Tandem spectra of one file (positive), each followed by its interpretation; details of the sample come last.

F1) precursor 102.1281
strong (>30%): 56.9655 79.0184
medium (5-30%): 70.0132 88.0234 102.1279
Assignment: Best ion formula, uncertain: C6H16N+. The call may need more than this one scan. Some main peaks are unassigned, so the spectrum may be mixed. Observed at 8.2 min.

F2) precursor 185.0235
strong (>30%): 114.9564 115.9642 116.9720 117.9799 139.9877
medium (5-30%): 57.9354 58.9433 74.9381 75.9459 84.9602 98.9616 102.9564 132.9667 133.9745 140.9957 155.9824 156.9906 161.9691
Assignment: Likely inorganic or metal-containing ion. (p = 0.80). Observed at 8.3 min.

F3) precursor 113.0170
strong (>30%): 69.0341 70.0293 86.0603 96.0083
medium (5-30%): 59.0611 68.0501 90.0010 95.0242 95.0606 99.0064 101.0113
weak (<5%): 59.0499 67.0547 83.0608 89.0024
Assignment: No annotation. Observed at 8.3 min.

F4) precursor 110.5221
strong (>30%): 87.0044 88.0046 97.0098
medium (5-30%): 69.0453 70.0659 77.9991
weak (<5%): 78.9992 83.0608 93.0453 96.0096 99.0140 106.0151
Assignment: No confident match or formula. Observed at 8.3 min.

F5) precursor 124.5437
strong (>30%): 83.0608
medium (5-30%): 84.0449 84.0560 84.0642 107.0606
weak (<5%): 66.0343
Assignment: Unassigned. Observed at 8.3 min.

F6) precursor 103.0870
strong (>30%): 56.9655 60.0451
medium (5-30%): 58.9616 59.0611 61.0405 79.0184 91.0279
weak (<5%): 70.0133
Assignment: Best ion formula, uncertain: C4H11N2O+. This scan alone may not settle the call. Some main peaks are unassigned, so the spectrum may be mixed. Observed at 8.3 min.

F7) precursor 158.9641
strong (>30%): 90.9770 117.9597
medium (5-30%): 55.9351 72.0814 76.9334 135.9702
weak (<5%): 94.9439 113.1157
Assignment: Likely inorganic or metal-containing ion. (p = 0.80). Observed at 8.3 min.

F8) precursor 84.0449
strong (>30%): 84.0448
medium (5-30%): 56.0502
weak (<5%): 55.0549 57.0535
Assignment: Likely formula C4H5NO ([M+H]+, ion C4H6NO+). This scan alone may not settle the call. (p = 0.78). Observed at 8.4 min.
Assigned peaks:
- 56.0502 C3H6N+ (loss of CO)
- 84.0448 precursor

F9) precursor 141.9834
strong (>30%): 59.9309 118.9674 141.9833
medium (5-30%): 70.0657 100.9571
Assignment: Likely inorganic or metal-containing ion. This scan alone may not settle the call. (p = 0.65). Observed at 8.4 min.

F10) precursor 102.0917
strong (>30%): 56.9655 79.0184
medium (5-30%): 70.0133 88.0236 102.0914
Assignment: Best ion formula, uncertain: C5H12NO+. This ion alone may not settle the call. Some main peaks are unassigned, so the spectrum may be mixed. Observed at 8.4 min.

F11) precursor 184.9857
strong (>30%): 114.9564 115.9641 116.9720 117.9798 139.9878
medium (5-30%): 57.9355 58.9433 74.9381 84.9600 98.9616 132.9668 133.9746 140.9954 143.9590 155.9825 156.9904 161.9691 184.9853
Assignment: Likely inorganic or metal-containing ion. (p = 0.80). Observed at 8.4 min.

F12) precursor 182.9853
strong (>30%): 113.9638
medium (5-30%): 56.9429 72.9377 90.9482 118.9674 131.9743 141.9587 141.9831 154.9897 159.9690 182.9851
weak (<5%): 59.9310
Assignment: Likely inorganic or metal-containing ion. (p = 0.80). Observed at 8.4 min.

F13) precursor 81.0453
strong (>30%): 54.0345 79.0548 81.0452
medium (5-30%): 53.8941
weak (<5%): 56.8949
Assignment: Likely formula C4H4N2 ([M+H]+, ion C4H5N2+). This scan alone may not settle the call. (p = 0.84). Observed at 8.4 min.
Assigned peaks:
- 54.0345 C3H4N+ (loss of HCN)
- 81.0452 precursor
Chance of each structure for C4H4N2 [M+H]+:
- Pyridazine, c1ccnnc1 0.41
- Pyrimidine, c1cncnc1 0.08
- Pyrazine, c1cnccn1 0.06
- something else 0.45

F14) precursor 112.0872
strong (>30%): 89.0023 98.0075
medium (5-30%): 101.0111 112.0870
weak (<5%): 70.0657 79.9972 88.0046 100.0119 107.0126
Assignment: Likely formula C5H9N3 ([M+H]+, ion C5H10N3+). Some main peaks are unassigned, so the spectrum may be mixed. Observed at 8.4 min.

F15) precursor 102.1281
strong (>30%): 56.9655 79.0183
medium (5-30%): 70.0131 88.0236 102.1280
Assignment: Best ion formula, uncertain: C6H16N+. The call may need more than this one scan. Some main peaks are unassigned, so the spectrum may be mixed. Observed at 8.4 min.

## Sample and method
Mass spectrometer: Q Exactive Plus
Preparation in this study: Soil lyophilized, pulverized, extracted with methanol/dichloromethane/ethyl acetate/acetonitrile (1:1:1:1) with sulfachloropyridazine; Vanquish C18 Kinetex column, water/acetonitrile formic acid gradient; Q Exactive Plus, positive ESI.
This injection: material: backyard soil; method: C18 reverse phase, positive mode, Q Exactive Plus; extract: methanol/dichloromethane/ethyl acetate/acetonitrile 1:1:1:1; state: OK; setting: city: Norman
Project: Universtiy of Oklahoma USA soils 2019
